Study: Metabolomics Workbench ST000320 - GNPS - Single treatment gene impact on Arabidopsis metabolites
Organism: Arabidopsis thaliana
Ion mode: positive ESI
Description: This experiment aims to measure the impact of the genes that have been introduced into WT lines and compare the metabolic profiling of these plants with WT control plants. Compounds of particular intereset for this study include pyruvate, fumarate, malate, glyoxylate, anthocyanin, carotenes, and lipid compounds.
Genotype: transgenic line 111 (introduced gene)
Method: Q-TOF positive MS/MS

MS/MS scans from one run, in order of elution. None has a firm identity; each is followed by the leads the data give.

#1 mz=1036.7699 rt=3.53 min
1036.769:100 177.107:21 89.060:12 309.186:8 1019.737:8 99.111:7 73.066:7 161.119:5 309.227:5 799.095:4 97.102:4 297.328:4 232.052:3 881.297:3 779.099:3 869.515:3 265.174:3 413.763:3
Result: Fragments with one fitting formula: 97.102 C7H13+, 89.060 C4H9O2+. Often a marker: 89.060 (polyethylene glycol unit); isomers are possible.

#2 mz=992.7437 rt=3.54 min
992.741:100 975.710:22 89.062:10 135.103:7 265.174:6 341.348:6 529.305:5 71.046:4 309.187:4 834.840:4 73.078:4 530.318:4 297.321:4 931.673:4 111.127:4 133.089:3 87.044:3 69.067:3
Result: Fragments with one fitting formula: 87.044 C4H7O2+.

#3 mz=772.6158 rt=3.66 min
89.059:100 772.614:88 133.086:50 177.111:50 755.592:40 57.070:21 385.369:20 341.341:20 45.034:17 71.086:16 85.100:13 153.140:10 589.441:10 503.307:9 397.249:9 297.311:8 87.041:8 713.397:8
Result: Likely formula C40H82O12 ([M+NH4]+, ion C40H86NO12+). (p = 0.74).
Peak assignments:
  772.614: precursor
  755.592: C40H83O12+ loss of NH3
  503.307: C22H47O12+
  385.369: C24H49O3+
  341.341: C22H45O2+
  133.086: C6H13O3+
  71.086: C5H11+
  57.070: C4H9+
  45.034: C2H5O+
Possible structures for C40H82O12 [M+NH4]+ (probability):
  36% CCCCCCCCCCCCCCCCCCOCCOCCOCCOCCOCCOCCOCCOCCOCCOCCOCCO
  11% CCCCCCCCCCOCCOCCOCCOCCOCCOCCOCCOCCOCCOCCOCCOCCCCCCCC
  53% something else

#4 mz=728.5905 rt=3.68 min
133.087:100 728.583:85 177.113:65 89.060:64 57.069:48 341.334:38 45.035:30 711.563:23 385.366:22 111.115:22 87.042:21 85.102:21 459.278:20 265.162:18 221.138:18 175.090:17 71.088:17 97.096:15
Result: Losses from the precursor: NH3 to 711.563. Fragments with one fitting formula: 133.087 C6H13O3+, 89.060 C4H9O2+, 85.102 C6H13+, 57.069 C4H9+. Often a marker: 133.087 (polyethylene glycol unit), 89.060 (polyethylene glycol unit); isomers are possible.

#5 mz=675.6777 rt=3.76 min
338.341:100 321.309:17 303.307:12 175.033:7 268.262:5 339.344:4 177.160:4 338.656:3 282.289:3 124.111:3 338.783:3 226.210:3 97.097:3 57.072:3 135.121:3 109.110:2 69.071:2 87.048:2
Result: The ion at 338.341 would be the monomer if this is a proton-bound dimer. Candidate ion formulas, none certain: C44H87N2O2+ (score 0.43, explains 41%).

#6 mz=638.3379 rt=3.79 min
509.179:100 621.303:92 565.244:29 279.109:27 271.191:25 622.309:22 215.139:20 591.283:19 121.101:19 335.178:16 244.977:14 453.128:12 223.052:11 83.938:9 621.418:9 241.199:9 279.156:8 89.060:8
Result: Fragments with one fitting formula: 121.101 C9H13+, 89.060 C4H9O2+.

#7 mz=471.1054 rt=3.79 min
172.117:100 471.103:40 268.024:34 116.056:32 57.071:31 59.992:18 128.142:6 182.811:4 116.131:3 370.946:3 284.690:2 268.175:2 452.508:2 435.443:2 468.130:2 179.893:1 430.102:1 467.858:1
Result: Probably not a sample metabolite as such: aluminium adduct ion, AlC17H25O12Na+. (p = 0.61)

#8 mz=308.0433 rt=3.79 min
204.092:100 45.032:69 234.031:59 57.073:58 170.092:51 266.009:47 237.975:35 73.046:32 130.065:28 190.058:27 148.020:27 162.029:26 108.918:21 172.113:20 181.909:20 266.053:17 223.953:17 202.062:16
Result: Fragments with one fitting formula: 130.065 C9H8N+. Often a marker: 130.065 (indole methylene); isomers are possible.

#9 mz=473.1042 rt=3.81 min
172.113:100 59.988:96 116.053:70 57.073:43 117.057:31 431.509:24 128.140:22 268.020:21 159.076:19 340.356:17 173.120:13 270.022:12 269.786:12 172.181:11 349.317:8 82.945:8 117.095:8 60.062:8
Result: Fragments with one fitting formula: 172.181 C9H22N3+, 172.113 C12H14N+, 159.076 C6H11N2O3+.

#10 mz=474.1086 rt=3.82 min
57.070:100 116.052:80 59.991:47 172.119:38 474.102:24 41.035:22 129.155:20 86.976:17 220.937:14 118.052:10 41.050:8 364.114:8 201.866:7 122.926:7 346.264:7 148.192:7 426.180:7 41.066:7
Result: Fragments with one fitting formula: 172.119 C6H14N5O+, 57.070 C4H9+.

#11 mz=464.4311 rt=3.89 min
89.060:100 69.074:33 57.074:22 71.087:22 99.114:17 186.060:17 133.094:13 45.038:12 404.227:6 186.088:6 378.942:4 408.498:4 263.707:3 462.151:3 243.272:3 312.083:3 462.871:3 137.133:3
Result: Likely formula C26H54O5 ([M+NH4]+, ion C26H58NO5+). (p = 0.71).
Peak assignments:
  71.087: C5H11+
Possible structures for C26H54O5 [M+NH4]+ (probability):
  38% 2-[2-[2-(2-octadecoxyethoxy)ethoxy]ethoxy]ethanol, CCCCCCCCCCCCCCCCCCOCCOCCOCCOCCO
  3% 2-[2-(2-methoxy-3-octadecoxypropoxy)ethoxy]ethanol, CCCCCCCCCCCCCCCCCCOCC(COCCOCCO)OC
  59% something else

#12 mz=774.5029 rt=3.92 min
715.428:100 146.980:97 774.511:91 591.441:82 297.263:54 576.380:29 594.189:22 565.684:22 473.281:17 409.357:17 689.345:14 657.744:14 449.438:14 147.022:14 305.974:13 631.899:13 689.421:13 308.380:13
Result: Ion formula probably C42H74NNaO8P+. A better scan would help confirm this.

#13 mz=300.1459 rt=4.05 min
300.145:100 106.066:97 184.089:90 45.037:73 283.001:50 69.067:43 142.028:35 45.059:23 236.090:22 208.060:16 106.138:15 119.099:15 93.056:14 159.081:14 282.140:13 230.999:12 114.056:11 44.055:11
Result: Fragments with one fitting formula: 114.056 C5H8NO2+, 106.066 C7H8N+.

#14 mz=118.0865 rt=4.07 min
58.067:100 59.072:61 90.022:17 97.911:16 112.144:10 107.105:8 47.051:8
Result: Ion formula C5H12NO2+; adduct and structure open. A better scan would help confirm this. Some main peaks are unassigned, so the spectrum may be mixed.

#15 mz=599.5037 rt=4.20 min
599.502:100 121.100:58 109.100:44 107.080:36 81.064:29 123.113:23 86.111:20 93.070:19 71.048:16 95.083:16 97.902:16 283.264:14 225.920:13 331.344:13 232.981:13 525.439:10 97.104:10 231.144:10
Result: Ion formula probably C39H67O4+.

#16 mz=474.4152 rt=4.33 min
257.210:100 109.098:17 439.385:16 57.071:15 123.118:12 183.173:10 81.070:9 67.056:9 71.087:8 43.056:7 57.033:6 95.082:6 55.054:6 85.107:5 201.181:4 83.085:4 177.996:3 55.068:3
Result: Fragments with one fitting formula: 81.070 C6H9+, 57.033 C3H5O+, 55.054 C4H7+. Candidate ion formulas, none certain: C27H56NO5+ (score 0.29, explains 33%). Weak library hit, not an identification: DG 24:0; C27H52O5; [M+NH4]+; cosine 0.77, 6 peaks.

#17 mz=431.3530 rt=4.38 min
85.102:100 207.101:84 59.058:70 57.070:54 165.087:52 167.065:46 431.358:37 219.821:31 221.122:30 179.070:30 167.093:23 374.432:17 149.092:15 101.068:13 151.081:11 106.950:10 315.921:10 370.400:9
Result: Ion formula probably C28H47O3+.

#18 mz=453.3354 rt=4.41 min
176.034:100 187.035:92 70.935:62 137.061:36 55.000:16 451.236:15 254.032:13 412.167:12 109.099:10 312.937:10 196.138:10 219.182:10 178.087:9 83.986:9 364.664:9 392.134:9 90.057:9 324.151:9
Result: Ion formula probably C28H46NaO3+. This ion alone may not settle the call. Some main peaks are unassigned, so the spectrum may be mixed.

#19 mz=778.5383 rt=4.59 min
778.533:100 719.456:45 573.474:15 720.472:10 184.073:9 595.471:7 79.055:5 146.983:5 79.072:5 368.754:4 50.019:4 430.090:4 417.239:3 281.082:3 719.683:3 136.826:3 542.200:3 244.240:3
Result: Ion formula probably C42H78NNaO8P+.

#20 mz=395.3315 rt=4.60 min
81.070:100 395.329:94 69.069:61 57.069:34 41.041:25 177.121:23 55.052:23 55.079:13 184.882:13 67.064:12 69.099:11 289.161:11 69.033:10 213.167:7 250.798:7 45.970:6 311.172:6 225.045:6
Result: Candidate ion formulas, none certain: C28H43O+ (score 0.51, explains 36%). If C28H43O+: peaks explained: 81.070 C6H9+, 69.069 C5H9+, 69.033 C4H5O+, 57.069 C4H9+.

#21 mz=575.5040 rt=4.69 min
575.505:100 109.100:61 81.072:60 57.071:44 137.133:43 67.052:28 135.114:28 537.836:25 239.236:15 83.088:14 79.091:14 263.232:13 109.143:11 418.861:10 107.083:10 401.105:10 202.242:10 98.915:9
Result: Ion formula probably C37H67O4+.

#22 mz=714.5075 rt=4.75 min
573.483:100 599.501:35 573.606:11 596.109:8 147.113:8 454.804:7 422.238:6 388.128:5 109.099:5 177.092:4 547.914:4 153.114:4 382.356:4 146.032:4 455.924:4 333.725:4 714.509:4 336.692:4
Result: Probably PE 34:3, C39H72NO8P, as [M+H]+. (p = 0.74).
Peak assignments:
  714.509: precursor
  177.092: C11H13O2+

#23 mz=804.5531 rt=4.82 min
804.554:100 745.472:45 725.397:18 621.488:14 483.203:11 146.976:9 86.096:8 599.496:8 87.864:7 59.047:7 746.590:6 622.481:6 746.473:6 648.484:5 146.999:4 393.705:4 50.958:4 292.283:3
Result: Ion formula C44H80NNaO8P+; adduct and structure open.

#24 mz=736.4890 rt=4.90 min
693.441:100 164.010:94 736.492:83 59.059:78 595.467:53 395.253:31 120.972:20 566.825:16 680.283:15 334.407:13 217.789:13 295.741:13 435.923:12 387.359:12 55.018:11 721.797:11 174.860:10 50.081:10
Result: Ion formula probably C39H72NNaO8P+.

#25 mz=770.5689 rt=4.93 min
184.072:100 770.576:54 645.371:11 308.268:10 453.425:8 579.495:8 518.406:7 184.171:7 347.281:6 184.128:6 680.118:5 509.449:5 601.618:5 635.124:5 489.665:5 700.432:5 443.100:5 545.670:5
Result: Ion formula probably C43H81NO8P+.
